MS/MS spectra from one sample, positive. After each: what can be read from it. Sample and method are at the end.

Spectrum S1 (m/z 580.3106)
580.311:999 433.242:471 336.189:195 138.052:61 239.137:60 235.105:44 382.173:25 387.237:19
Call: [M+Na]+ of C29H43N5O6; probably CC(C)C(N)C(=O)NC(C(=O)N1CCCC1C(=O)N1CCCC1C(=O)NC(Cc1ccccc1)C(=O)O)C(C)C or a near isomer. Likely class: Polypeptides. Estimated probability 0.78. Retention 2.6 min.
Chance of each structure for C29H43N5O6 [M+Na]+: CC(C)C(N)C(=O)NC(C(=O)N1CCCC1C(=O)N1CCCC1C(=O)NC(Cc1ccccc1)C(=O)O)C(C)C, p=78% | other, p=22%
Annotated peaks: 580.311: precursor | 433.242: C20H34N4NaO5+ (C9H9NO lost) | 387.237: C19H32N4NaO3+ (C10H11NO3 lost) | 239.137: C10H20N2NaO3+ | 235.105: C10H16N2NaO3+ | 138.052: C5H9NNaO2+

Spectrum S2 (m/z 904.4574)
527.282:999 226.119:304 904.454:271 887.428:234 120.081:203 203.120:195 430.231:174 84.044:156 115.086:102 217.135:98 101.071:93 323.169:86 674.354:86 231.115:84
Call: C42H66N9O11S+; most likely C42H65N9O11S as [M+H]+. No structure assigned. A better scan would help confirm this. Estimated probability 0.70. Retention 2.6 min.
Annotated peaks: 904.454: precursor | 120.081: C8H10N+ | 115.086: C5H11N2O+ | 101.071: C4H9N2O+ | 84.044: C4H6NO+

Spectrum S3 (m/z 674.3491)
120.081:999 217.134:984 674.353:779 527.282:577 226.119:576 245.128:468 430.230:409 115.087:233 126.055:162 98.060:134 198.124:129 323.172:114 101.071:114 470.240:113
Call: [M+H]+ of C32H47N7O9; probably CC(C)C(NC(=O)C(CO)NC(=O)C(CCC(N)=O)NC(=O)C1CCCN1C(=O)C1CCCN1C(=O)C(N)Cc1ccccc1)C(=O)O or a near isomer. Likely class: Polypeptides. Estimated probability 0.75. Retention 2.6 min.
Chance of each structure for C32H47N7O9 [M+H]+: CC(C)C(NC(=O)C(CO)NC(=O)C(CCC(N)=O)NC(=O)C1CCCN1C(=O)C1CCCN1C(=O)C(N)Cc1ccccc1)C(=O)O, p=75% | other, p=25%
Annotated peaks: 674.353: precursor | 527.282: C23H39N6O8+ (C9H9NO lost) | 430.230: C18H32N5O7+ | 323.172: C15H23N4O4+ | 245.128: C14H17N2O2+ | 226.119: C10H16N3O3+ | 217.134: C13H17N2O+ | 198.124: C9H16N3O2+ | 126.055: C6H8NO2+ | 120.081: C8H10N+ | 115.087: C5H11N2O+ | 101.071: C4H9N2O+ | 98.060: C5H8NO+

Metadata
The study covers: Pseudomonas, Bacillus
Mass spectrometer: Q Exactive
Time: 24 hours
Medium: LB
Project: Pseud Bac timecourse
